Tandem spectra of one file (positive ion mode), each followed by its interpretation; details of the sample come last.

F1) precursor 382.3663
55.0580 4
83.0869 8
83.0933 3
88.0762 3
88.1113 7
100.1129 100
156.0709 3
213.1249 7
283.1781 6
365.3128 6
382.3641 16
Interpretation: Best ion formula, uncertain: C24H48NO2+. A better scan would help confirm this. RT 3.0 min.

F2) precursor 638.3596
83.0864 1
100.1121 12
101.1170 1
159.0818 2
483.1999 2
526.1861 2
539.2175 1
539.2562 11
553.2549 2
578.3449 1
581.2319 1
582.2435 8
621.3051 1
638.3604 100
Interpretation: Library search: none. No formula scored well. By mass alone: 100.1121 C6H14N+, 83.0864 C6H11+. RT 2.9 min.

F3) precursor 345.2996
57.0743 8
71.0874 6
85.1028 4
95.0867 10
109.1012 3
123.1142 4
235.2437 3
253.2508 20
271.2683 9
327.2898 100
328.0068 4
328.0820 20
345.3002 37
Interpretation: Ion C20H41O4+, likely [M+H]+ of C20H40O4; structure open. A better scan would help confirm this. RT 3.1 min.

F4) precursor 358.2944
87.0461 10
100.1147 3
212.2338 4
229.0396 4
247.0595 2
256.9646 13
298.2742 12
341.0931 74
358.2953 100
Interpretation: Best ion formula, uncertain: C20H40NO4+. This spectrum alone may not be enough to confirm it. RT 2.8 min.

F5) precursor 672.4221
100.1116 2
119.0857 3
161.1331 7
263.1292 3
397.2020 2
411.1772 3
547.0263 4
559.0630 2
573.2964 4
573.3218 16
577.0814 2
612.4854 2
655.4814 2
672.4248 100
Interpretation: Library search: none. No formula scored well. By mass alone: 161.1331 C12H17+, 119.0857 C9H11+, 100.1116 C6H14N+. RT 3.1 min.

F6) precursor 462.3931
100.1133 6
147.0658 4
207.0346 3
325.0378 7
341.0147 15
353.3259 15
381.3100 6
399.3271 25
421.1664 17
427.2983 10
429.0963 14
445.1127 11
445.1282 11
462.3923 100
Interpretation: Best ion formula, uncertain: C29H52NO3+. RT 3.2 min.

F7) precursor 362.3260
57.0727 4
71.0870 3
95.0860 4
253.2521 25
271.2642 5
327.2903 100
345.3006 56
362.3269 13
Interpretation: Probably MG 17:0, C20H40O4, as [M+NH4]+. RT 3.1 min.

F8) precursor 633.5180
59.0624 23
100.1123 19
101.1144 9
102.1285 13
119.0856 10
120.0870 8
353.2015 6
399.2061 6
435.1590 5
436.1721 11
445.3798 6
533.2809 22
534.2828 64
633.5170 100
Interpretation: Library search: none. No formula scored well. By mass alone: 119.0856 C9H11+, 102.1285 C6H16N+, 100.1123 C6H14N+. RT 2.9 min.

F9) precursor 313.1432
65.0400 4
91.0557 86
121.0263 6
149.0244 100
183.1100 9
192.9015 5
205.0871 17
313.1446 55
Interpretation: Composition C19H21O4+; not identified further. A better scan would help confirm this. RT 3.3 min.

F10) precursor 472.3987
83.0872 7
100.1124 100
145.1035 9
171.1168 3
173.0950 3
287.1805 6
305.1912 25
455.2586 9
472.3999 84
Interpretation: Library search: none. Ranked ion formulas (unconfirmed): C27H54NO5+, score 0.16. By mass alone: 100.1124 C6H14N+. RT 2.8 min.

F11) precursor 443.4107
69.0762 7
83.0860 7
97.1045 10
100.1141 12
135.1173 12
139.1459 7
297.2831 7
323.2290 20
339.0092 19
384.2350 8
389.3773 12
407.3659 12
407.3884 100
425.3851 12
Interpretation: Composition C27H55O4+; not identified further. A better scan would help confirm this. RT 2.9 min.

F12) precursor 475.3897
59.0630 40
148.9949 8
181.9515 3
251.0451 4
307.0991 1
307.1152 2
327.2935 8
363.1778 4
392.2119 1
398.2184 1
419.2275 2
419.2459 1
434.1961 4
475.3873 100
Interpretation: Best ion formula, uncertain: C29H51N2O3+. Another ion of the same compound would help confirm this. RT 3.1 min.

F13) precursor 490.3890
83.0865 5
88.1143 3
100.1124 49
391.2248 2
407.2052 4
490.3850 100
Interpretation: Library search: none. Ranked ion formulas (unconfirmed): C30H52NO4+, score 0.55. If right, neutral C30H51NO4, [M+H]+. By mass alone: 100.1124 C6H14N+, 83.0865 C6H11+. RT 3.0 min.

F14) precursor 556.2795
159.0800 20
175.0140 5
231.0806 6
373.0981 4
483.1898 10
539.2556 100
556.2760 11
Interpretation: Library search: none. Ranked ion formulas (unconfirmed): C30H39FN3O6+, score 0.52. Precursor loses NH3 to 539.2556. RT 2.8 min.

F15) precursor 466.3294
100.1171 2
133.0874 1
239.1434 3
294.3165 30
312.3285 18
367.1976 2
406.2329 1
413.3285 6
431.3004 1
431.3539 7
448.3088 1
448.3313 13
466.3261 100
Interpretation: Best ion formula, uncertain: C23H49NO6P+. RT 2.9 min.

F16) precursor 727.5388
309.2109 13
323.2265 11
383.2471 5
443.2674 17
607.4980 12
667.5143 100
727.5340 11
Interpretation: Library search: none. Ranked ion formulas (unconfirmed): C40H76N2O7P+, score 0.09. RT 3.2 min.

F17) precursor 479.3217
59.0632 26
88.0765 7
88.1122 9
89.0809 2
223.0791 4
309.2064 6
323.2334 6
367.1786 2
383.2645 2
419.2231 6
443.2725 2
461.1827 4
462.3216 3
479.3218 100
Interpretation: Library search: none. No formula scored well. By mass alone: 88.1122 C5H14N+, 88.0765 C4H10NO+. RT 3.2 min.

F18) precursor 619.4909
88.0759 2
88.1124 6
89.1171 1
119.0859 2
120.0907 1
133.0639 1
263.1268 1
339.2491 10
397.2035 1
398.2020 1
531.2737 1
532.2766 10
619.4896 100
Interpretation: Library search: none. No formula scored well. By mass alone: 119.0859 C9H11+, 88.1124 C5H14N+, 88.0759 C4H10NO+. RT 2.8 min.

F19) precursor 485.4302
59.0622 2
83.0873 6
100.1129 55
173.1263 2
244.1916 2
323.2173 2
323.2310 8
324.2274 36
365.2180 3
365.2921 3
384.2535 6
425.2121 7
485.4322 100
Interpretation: Best ion formula, uncertain: C28H57N2O4+. A better scan would help confirm this. RT 3.1 min.

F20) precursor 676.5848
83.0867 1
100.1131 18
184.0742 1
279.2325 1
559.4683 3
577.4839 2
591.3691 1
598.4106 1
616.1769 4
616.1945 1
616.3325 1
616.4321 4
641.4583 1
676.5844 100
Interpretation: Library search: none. Ranked ion formulas (unconfirmed): C42H78NO5+, score 0.18. By mass alone: 100.1131 C6H14N+. RT 3.3 min.

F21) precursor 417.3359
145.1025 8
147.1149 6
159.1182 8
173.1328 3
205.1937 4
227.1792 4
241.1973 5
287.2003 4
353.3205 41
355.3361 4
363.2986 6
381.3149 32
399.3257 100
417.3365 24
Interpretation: Ion C27H45O3+, likely [M+H]+ of C27H44O3; structure open. RT 3.1 min.
Candidates for C27H44O3 [M+H]+, with the chance of each: DHCEO, CC(C)CCCC(C)C1CCC2C3=CC(=O)C4(O)CC(O)CCC4(C)C3CCC21C, p=0.06; CC(C)CCCC(C)C1CCC2C3CC(=O)C4CC(=O)C(O)CC4(C)C3CCC12C, p=0.06; CC(C)CCCC(C)C1CCC2C3C(=O)C(=O)C4CC(O)CCC4(C)C3CCC12C, p=0.06; 2,22,25-trideoxyecdysone, CC(C)CCCC(C)C1CCC2(O)C3=CC(=O)C4CC(O)CCC4(C)C3CCC12C, p=0.05; none of these, p=0.77

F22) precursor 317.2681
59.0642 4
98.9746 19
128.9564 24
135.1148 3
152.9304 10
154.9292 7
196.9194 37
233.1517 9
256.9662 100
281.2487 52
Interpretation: Ion C18H37O4+, likely [M+H]+ of C18H36O4; structure open. Some main peaks are unassigned, so the spectrum may be mixed. RT 2.9 min.

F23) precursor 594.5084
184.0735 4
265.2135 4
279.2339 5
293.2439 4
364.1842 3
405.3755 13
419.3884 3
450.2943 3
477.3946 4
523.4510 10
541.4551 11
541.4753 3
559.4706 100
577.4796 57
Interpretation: Ion C36H68NO5+, likely [M+NH4]+ of C36H64O5; structure open. RT 3.2 min.

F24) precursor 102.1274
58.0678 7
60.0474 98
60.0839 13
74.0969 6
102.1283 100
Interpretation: Best ion formula, uncertain: C6H16N+. RT 3.3 min.

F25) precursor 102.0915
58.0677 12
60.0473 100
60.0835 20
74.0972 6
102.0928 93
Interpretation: Best ion formula, uncertain: C5H12NO+. RT 3.1 min.

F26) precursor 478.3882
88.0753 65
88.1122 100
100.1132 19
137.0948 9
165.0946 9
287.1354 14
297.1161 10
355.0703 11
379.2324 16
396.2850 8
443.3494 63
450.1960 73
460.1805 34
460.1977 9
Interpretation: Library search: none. No formula scored well. By mass alone: 88.1122 C5H14N+, 88.0753 C4H10NO+. RT 2.9 min.

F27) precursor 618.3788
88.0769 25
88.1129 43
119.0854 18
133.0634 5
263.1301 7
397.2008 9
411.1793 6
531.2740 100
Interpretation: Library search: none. No formula scored well. By mass alone: 119.0854 C9H11+, 88.1129 C5H14N+. RT 2.8 min.

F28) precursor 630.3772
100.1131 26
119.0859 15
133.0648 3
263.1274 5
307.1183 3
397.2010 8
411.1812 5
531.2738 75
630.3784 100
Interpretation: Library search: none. Ranked ion formulas (unconfirmed): C39H52NO6+, score 0.18. By mass alone: 119.0859 C9H11+, 100.1131 C6H14N+. RT 3.0 min.

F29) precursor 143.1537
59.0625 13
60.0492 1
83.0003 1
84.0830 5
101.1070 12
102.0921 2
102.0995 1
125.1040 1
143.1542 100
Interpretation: Best ion formula, uncertain: C8H19N2+. Another ion of the same compound would help confirm this. RT 3.1 min.

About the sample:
Species: Homo sapiens
This injection: method: reversed-phase LC-MS, positive mode, QTOF; clinical group: healthy control; treatment: rest; material: plasma
Study: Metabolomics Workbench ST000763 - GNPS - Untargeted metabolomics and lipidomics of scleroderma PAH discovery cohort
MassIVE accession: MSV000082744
